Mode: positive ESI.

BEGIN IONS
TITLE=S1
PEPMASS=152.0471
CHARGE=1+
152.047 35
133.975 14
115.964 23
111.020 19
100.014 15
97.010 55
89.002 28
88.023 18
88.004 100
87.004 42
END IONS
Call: No confident formula. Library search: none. Observed at 7.4 min.

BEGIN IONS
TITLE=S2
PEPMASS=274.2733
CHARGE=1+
274.274 100 C16H36NO2+ (precursor)
256.263 3 C16H34NO+ (loss of H2O)
106.086 5
102.091 4
88.076 13
80.948 15
66.055 2
57.070 3 C4H9+
END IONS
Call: Composition C16H36NO2+; not identified further. Observed at 7.2 min.

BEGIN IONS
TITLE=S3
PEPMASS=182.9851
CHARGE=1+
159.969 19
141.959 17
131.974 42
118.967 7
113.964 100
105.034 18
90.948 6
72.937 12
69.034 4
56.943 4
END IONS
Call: Reads as inorganic or metal-containing ion. Observed at 7.7 min.

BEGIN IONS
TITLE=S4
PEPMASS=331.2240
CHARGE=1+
331.224 100 C19H32NaO3+ (precursor)
266.873 3
240.268 4
149.060 17 C9H9O2+ (loss of C10H23NaO)
90.977 3
69.996 2
END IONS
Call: Tentative composition C19H32NaO3+. Another ion of the same compound would help confirm this. Observed at 7.4 min.

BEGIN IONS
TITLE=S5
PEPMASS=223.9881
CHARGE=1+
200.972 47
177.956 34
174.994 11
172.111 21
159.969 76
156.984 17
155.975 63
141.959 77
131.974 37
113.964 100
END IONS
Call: Reads as inorganic or metal-containing ion. Observed at 7.3 min.

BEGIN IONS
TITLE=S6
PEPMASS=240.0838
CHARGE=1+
240.083 11 C9H15NNaO5+ (precursor)
172.097 100 C8H14NO3+ (loss of CHNaO2)
158.081 28 C7H12NO3+ (loss of C2H3NaO2)
87.044 73 C4H7O2+ (loss of C5H8NNaO3)
73.029 6 C3H5O2+ (loss of C6H10NNaO3)
END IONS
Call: Tentative composition C9H15NNaO5+. Another ion of the same compound would help confirm this. Observed at 7.3 min.

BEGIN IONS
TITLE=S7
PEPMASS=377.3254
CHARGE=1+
255.232 7
195.123 14 C8H19O5+ (loss of C13H26)
149.024 8
133.086 35
90.977 6
89.060 100
85.101 13 C6H13+
71.086 24 C5H11+
62.060 11
57.070 35 C4H9+
END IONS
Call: Tentatively 2-[2-[2-(2-tridecoxyethoxy)ethoxy]ethoxy]ethanol, CCCCCCCCCCCCCOCCOCCOCCOCCO or a related isomer (C21H44O5, [M+H]+). Observed at 7.5 min.
Structure candidates for C21H44O5 [M+H]+, most likely first: 2-[2-[2-(2-tridecoxyethoxy)ethoxy]ethoxy]ethanol, CCCCCCCCCCCCCOCCOCCOCCOCCO 57%; other 43%

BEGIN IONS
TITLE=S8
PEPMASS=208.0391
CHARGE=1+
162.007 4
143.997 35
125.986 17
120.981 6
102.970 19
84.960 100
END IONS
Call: Probably not a sample metabolite as such: calcium adduct ion, CaC7H10N3O2+. Observed at 7.4 min.

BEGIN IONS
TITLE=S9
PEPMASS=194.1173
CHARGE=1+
194.117 100 C11H16NO2+ (precursor)
136.048 2
135.044 56 C8H7O2+ (loss of C3H9N)
116.968 3
58.066 16 C3H8N+ (loss of C8H8O2)
END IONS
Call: [M]+ of C11H16NO2; best candidate, uncertain: (4-carboxyphenyl)methyl-trimethylazanium, C[N+](C)(C)Cc1ccc(C(=O)O)cc1. Observed at 7.4 min.
Structure candidates for C11H16NO2 [M]+, most likely first: (4-carboxyphenyl)methyl-trimethylazanium, C[N+](C)(C)Cc1ccc(C(=O)O)cc1 58%; (3-carboxyphenyl)methyl-trimethylazanium, C[N+](C)(C)Cc1cccc(C(=O)O)c1 6%; other 36%

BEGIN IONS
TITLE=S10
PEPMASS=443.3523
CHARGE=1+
425.340 35 C29H45O2+ (loss of H2O)
303.195 30 C19H27O3+ (loss of C10H20)
285.183 48
261.149 43 C16H21O3+ (loss of C13H26)
201.127 45 C14H17O+
177.164 100 C13H21+
173.096 37 C12H13O+
159.081 29 C11H11O+
109.101 28 C8H13+
95.086 33 C7H11+
END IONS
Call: Tentative composition C29H47O3+. Observed at 7.2 min.

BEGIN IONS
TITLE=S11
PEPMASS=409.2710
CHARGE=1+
169.026 100 C4H10O5P+
113.000 70 CH6O4P+
97.101 12 C7H13+
90.977 6
85.101 7 C6H13+
83.086 12 C6H11+
71.086 8 C5H11+
69.070 9 C5H9+
57.034 8 C3H5O+
END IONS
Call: Likely formula C20H41O6P ([M+H]+, ion C20H42O6P+). Observed at 7.4 min.
Structure candidates for C20H41O6P [M+H]+, most likely first: CCCCCCCCCCCCCCCC1OCC(COP(=O)(O)OC)O1 (in silico) 19%; other 81%

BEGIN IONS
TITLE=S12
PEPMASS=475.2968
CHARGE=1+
419.235 13 C24H36O4P+ (loss of C4H8)
364.174 7
363.172 100 C20H28O4P+ (loss of C8H16)
308.112 5
307.109 63 C16H20O4P+ (loss of C12H24)
252.050 6
251.047 75 C12H12O4P+
57.070 19 C4H9+
END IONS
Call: Likely formula C28H43O4P ([M+H]+, ion C28H44O4P+). Observed at 7.7 min.
Structure candidates for C28H43O4P [M+H]+, most likely first: bis(2,4-ditert-butylphenyl) hydrogen phosphate, CC(C)(C)c1ccc(OP(=O)(O)Oc2ccc(C(C)(C)C)cc2C(C)(C)C)c(C(C)(C)C)c1 30%; bis(2,6-ditert-butylphenyl) hydrogen phosphate, CC(C)(C)c1cccc(C(C)(C)C)c1OP(=O)(O)Oc1c(C(C)(C)C)cccc1C(C)(C)C 7%; CC(C)(C)CC(C)(C)c1ccc(OP(=O)(O)Oc2ccc(C(C)(C)CC(C)(C)C)cc2)cc1 4%; bis(3,5-ditert-butylphenyl) hydrogen phosphate, CC(C)(C)c1cc(OP(=O)(O)Oc2cc(C(C)(C)C)cc(C(C)(C)C)c2)cc(C(C)(C)C)c1 3%; other 56%

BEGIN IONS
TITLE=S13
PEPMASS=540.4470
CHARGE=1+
327.203 23
200.953 13
177.112 23
133.086 58
89.060 100
87.044 4 C4H7O2+
64.978 7
END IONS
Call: Tentatively CCCCCCCCCCCCCCOCCOCCOCCOCCOCCOCCOCCO or a related isomer (C28H58O8, [M+NH4]+). Observed at 7.6 min.
Structure candidates for C28H58O8 [M+NH4]+, most likely first: CCCCCCCCCCCCCCOCCOCCOCCOCCOCCOCCOCCO 60%; other 40%

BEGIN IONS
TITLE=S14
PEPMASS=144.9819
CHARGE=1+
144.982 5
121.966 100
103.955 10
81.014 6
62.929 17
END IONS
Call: Reads as inorganic or metal-containing ion. Observed at 7.2 min.

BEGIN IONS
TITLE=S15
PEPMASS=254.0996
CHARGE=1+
254.099 15 C10H17NNaO5+ (precursor)
194.079 6 C8H13NNaO3+ (loss of C2H4O2)
186.112 9 C9H16NO3+ (loss of CHNaO2)
173.100 6
172.097 100 C8H14NO3+ (loss of C2H3NaO2)
101.060 7 C5H9O2+ (loss of C5H8NNaO3)
87.044 64 C4H7O2+ (loss of C6H10NNaO3)
END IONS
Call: [M+Na]+ of C10H17NO5; best candidate, uncertain: 2-[acetyl(2-acetyloxyethyl)amino]ethyl acetate, CC(=O)OCCN(CCOC(C)=O)C(C)=O. Observed at 7.5 min.
Structure candidates for C10H17NO5 [M+Na]+, most likely first: 2-[acetyl(2-acetyloxyethyl)amino]ethyl acetate, CC(=O)OCCN(CCOC(C)=O)C(C)=O 65%; other 35%

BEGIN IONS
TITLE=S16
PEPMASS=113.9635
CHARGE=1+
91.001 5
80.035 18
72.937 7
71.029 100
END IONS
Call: Probably not a sample metabolite as such: iron adduct ion, FeC2H4NO+. A better scan would help confirm this. Observed at 7.4 min.

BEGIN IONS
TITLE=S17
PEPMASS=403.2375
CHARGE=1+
403.238 89 C26H31N2O2+ (precursor)
388.214 25 C25H28N2O2+•
373.191 37 C24H25N2O2+ (loss of C2H6)
228.138 100 C15H18NO+ (loss of C11H13NO)
216.138 22 C14H18NO+ (loss of C12H13NO)
213.114 25 C14H15NO+•
202.123 56 C13H16NO+
188.107 97 C12H14NO+
176.107 18 C11H14NO+
174.091 26 C11H12NO+
END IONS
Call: Tentative composition C26H31N2O2+. A better scan would help confirm this. Observed at 7.3 min.

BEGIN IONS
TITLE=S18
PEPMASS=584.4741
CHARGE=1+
459.127 5
371.226 16 C16H35O9+
226.952 5
177.112 8 C8H17O4+
158.964 5
133.086 62 C6H13O3+
112.079 4
90.977 7
89.060 100 C4H9O2+
END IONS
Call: Tentatively CCCCCCCCCCCCCCOCCOCCOCCOCCOCCOCCOCCOCCO or a related isomer (C30H62O9, [M+NH4]+). Observed at 7.6 min.
Structure candidates for C30H62O9 [M+NH4]+, most likely first: CCCCCCCCCCCCCCOCCOCCOCCOCCOCCOCCOCCOCCO 59%; other 41%

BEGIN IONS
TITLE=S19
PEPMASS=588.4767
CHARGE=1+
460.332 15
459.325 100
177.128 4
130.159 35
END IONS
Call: Tentative formulas, best first: C40H62NO2+, score 0.84. If C40H62NO2+: assigned ions: 459.325 C32H43O2+, 177.128 C12H17O+, 130.159 C8H20N+. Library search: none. Observed at 7.3 min.

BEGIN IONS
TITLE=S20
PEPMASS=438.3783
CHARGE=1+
245.190 51
161.132 45 C12H17+
149.133 59 C11H17+
139.112 36 C9H15O+
135.117 42 C10H15+
133.086 40
121.101 38 C9H13+
109.101 35 C8H13+
95.085 100 C7H11+
89.060 63
END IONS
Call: Likely formula C23H48O6 ([M+NH4]+, ion C23H52NO6+). A better scan would help confirm this. Observed at 7.2 min.
Structure candidates for C23H48O6 [M+NH4]+, most likely first: 2-[2-[2-[2-(2-tridecoxyethoxy)ethoxy]ethoxy]ethoxy]ethanol, CCCCCCCCCCCCCOCCOCCOCCOCCOCCO 28%; CCCCCCCCC(CCCC)OCCOCCOCCOCCOCCO 4%; CCCCCCCCCC(CCC)OCCOCCOCCOCCOCCO 3%; CCCCCCCC(CCCCC)OCCOCCOCCOCCOCCO 3%; other 62%

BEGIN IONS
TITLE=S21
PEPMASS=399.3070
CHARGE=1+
399.309 100 C21H44NaO5+ (precursor)
311.294 31 C20H39O2+ (loss of CH5NaO3)
299.160 16
199.073 30
129.055 8 C6H9O3+
101.096 20 C6H13O+
83.086 10 C6H11+
80.948 7
57.070 33 C4H9+
55.055 6 C4H7+
END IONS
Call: Tentatively 2-[2-[2-(2-tridecoxyethoxy)ethoxy]ethoxy]ethanol, CCCCCCCCCCCCCOCCOCCOCCOCCO or a related isomer (C21H44O5, [M+Na]+). Another ion of the same compound would help confirm this. Observed at 7.3 min.

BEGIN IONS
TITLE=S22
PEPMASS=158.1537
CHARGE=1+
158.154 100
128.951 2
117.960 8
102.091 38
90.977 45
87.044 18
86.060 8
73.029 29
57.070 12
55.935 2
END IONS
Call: Tentative composition C9H20NO+. Observed at 7.3 min.

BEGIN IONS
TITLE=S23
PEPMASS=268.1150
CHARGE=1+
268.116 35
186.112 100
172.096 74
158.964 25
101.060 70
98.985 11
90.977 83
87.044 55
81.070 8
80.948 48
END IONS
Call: By mass alone: 101.060 C5H9O2+, 87.044 C4H7O2+, 81.070 C6H9+. No confident formula. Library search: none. Observed at 7.3 min.

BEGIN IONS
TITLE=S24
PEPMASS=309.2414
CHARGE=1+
277.216 45 C18H29O2+ (loss of CH4O)
179.143 100 C12H19O+ (loss of C7H14O2)
135.117 42 C10H15+ (loss of C9H18O3)
121.101 35 C9H13+ (loss of C10H20O3)
107.085 29 C8H11+
99.080 40 C6H11O+
95.086 28 C7H11+
93.070 36 C7H9+
81.070 30 C6H9+
71.086 56 C5H11+
END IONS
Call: A weak lead: FA 18:3;O methyl ester, C19H32O3, [M+H]+. Observed at 7.4 min.

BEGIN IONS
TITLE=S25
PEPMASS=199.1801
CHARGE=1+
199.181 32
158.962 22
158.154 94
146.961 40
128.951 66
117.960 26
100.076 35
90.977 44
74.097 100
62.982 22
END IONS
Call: Tentative composition C11H23N2O+. Observed at 7.5 min.

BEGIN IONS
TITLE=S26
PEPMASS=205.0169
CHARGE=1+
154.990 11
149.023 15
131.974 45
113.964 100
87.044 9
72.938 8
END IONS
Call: Reads as inorganic or metal-containing ion. Observed at 7.4 min.

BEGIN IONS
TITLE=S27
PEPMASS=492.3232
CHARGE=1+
475.297 12 C28H44O4P+ (loss of NH3)
420.238 8
419.235 37 C24H36O4P+ (loss of C4H11N)
364.178 10
363.172 100 C20H28O4P+ (loss of C8H19N)
307.109 50 C16H20O4P+ (loss of C12H27N)
288.922 8
251.047 43 C12H12O4P+
90.977 11
57.070 12 C4H9+
END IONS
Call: [M+NH4]+ of C28H43O4P; best candidate, uncertain: bis(2,4-ditert-butylphenyl) hydrogen phosphate, CC(C)(C)c1ccc(OP(=O)(O)Oc2ccc(C(C)(C)C)cc2C(C)(C)C)c(C(C)(C)C)c1. Observed at 7.7 min.
Structure candidates for C28H43O4P [M+NH4]+, most likely first: bis(2,4-ditert-butylphenyl) hydrogen phosphate, CC(C)(C)c1ccc(OP(=O)(O)Oc2ccc(C(C)(C)C)cc2C(C)(C)C)c(C(C)(C)C)c1 64%; bis(2,6-ditert-butylphenyl) hydrogen phosphate, CC(C)(C)c1cccc(C(C)(C)C)c1OP(=O)(O)Oc1c(C(C)(C)C)cccc1C(C)(C)C 4%; bis(3,5-ditert-butylphenyl) hydrogen phosphate, CC(C)(C)c1cc(OP(=O)(O)Oc2cc(C(C)(C)C)cc(C(C)(C)C)c2)cc(C(C)(C)C)c1 3%; other 29%

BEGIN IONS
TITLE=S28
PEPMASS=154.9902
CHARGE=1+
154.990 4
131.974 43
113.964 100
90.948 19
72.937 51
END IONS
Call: Reads as inorganic or metal-containing ion. Observed at 7.7 min.

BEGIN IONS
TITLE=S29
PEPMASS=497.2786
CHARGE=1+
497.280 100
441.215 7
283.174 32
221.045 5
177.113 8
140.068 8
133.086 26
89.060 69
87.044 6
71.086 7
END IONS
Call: Composition C28H43NaO4P+; not identified further. Another ion of the same compound would help confirm this. Observed at 7.7 min.

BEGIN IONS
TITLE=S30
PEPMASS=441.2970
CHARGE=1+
441.297 100 C26H42NaO4+ (precursor)
203.179 6 C15H23+
175.148 6 C13H19+
158.963 7
135.117 7 C10H15+
121.101 6 C9H13+
109.101 8 C8H13+
107.085 8 C8H11+
95.086 16 C7H11+
90.977 21
END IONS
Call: Likely formula C26H42O4 ([M+Na]+, ion C26H42NaO4+). Observed at 7.2 min.
Structure candidates for C26H42O4 [M+Na]+, most likely first: Maxacalcitol, C=C1C(=CC=C2CCCC3(C)C2CCC3C(C)OCCC(C)(C)O)CC(O)CC1O 36%; CC(=O)OC1CCC2(C)C(CCC3C2CCC2(C)C(C(C)CCC(=O)O)CCC32)C1 6%; other 58%

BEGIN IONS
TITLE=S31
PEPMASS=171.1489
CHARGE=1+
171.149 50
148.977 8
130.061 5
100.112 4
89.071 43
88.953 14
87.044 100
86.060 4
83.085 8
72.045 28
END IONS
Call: Likely formula C9H18N2O ([M+H]+, ion C9H19N2O+). Observed at 7.4 min.

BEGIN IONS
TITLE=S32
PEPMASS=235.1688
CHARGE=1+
235.169 100 C15H23O2+ (precursor)
217.905 6
198.133 6
189.163 12 C14H21+ (loss of CH2O2)
179.107 15 C11H15O2+ (loss of C4H8)
170.958 25
107.967 11
101.059 5 C5H9O2+ (loss of C10H14)
57.070 28 C4H9+ (loss of C11H14O2)
END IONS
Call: [M+H]+ of C15H22O2; best candidate, uncertain: 3,5-Ditert-butyl-4-hydroxybenzaldehyde, CC(C)(C)c1cc(C=O)cc(C(C)(C)C)c1O. Observed at 7.5 min.
Structure candidates for C15H22O2 [M+H]+, most likely first: 3,5-Ditert-butyl-4-hydroxybenzaldehyde, CC(C)(C)c1cc(C=O)cc(C(C)(C)C)c1O 51%; 3,5-Di-tert-butylsalicylaldehyde, CC(C)(C)c1cc(C=O)c(O)c(C(C)(C)C)c1 25%; 2,4-ditert-butyl-6-hydroxybenzaldehyde, CC(C)(C)c1cc(O)c(C=O)c(C(C)(C)C)c1 4%; other 20%

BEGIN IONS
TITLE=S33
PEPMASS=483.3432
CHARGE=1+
483.344 100 C29H48NaO4+ (precursor)
283.174 4
177.112 4
133.086 11
90.976 4
89.060 21
85.101 3 C6H13+
73.029 3 C3H5O2+
71.086 6 C5H11+
57.070 4 C4H9+
END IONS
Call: Tentative composition C29H48NaO4+. Another ion of the same compound would help confirm this. Observed at 7.2 min.

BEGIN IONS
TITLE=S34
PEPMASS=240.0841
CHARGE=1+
240.085 12 C9H15NNaO5+ (precursor)
172.097 100 C8H14NO3+ (loss of CHNaO2)
158.081 28 C7H12NO3+ (loss of C2H3NaO2)
87.044 66 C4H7O2+ (loss of C5H8NNaO3)
END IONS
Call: Tentative composition C9H15NNaO5+. Another ion of the same compound would help confirm this. Observed at 7.7 min.

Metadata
Sample origin: Mus musculus
Instrument: Q Exactive
Preparation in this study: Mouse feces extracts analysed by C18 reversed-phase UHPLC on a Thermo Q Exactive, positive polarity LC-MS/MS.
Run details: material: feces; medium: normal chow diet; genotype: Fpr1 knockout
Dataset: SEED - Fpr1
MassIVE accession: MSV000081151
